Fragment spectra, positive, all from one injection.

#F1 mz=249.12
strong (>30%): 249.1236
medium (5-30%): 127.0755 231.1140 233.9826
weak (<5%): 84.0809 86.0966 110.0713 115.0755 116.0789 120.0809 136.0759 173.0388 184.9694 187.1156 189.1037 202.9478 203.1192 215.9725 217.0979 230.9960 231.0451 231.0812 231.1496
Low-mass fragments fit 136.0759 C8H10NO+, 127.0755 C7H11O2+, 120.0809 C8H10N+, 110.0713 C5H8N3+, 86.0966 C5H12N+, 84.0809 C5H10N+. No formula scored well. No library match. tR 2.5 min.

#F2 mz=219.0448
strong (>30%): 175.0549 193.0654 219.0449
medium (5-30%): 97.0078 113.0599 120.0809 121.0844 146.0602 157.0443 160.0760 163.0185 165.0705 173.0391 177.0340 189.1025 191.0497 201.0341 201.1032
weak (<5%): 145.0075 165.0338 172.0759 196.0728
Low-mass fragments fit 113.0599 C6H9O2+. No formula scored well. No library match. tR 2.6 min.

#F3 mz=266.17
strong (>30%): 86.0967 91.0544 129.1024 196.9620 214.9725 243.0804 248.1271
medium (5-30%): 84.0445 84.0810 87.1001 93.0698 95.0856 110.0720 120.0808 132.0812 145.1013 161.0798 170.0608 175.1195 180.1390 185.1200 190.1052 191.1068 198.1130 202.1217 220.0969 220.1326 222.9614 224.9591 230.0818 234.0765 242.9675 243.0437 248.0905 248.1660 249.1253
Low-mass fragments fit 145.1013 C11H13+, 132.0812 C9H10N+, 129.1024 C6H13N2O+, 120.0808 C8H10N+, 95.0856 C7H11+, 93.0698 C7H9+, 91.0544 C7H7+, 86.0967 C5H12N+, 84.0810 C5H10N+. No formula scored well. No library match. tR 2.6 min.

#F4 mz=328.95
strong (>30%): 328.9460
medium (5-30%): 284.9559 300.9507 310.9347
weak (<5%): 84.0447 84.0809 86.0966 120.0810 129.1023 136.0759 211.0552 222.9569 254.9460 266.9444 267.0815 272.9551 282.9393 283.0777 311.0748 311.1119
Likely inorganic or metal-containing ion. Confidence 0.80. tR 2.6 min.

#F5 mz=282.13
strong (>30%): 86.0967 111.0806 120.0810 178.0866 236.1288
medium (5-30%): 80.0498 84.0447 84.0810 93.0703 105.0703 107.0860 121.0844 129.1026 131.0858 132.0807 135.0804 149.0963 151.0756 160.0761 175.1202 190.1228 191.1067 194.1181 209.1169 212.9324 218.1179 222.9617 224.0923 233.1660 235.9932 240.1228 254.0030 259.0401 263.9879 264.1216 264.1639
Low-mass fragments fit 132.0807 C9H10N+, 131.0858 C10H11+, 120.0810 C8H10N+, 111.0806 C7H11O+, 107.0860 C8H11+, 105.0703 C8H9+, 93.0703 C7H9+, 86.0967 C5H12N+, 84.0810 C5H10N+, 84.0447 C4H6NO+, 80.0498 C5H6N+. No formula scored well. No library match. tR 2.6 min.

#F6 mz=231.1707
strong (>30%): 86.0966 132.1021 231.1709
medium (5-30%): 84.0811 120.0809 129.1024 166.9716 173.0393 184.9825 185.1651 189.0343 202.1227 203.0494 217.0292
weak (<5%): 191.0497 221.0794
Low-mass fragments fit 132.1021 C6H14NO2+, 129.1024 C6H13N2O+, 86.0966 C5H12N+, 84.0811 C5H10N+. No formula scored well. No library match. tR 2.6 min.

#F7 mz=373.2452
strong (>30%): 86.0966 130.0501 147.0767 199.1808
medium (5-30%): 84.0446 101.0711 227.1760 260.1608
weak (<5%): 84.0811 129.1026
Low-mass fragments fit 147.0767 C5H11N2O3+, 130.0501 C5H8NO3+, 101.0711 C4H9N2O+, 86.0966 C5H12N+, 84.0446 C4H6NO+. No formula scored well. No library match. tR 2.6 min.

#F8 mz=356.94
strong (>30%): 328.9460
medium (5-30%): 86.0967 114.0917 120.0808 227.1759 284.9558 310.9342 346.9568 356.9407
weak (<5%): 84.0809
Likely inorganic or metal-containing ion. Confidence 0.80. tR 2.7 min.

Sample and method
Organism listed for the study: Pseudonitzschia
MS platform: Q-Exactive
Material: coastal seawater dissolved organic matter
Setting: coastal seawater site
Extract: unfiltered
Dataset: Pseudonitzschia Metabolomes
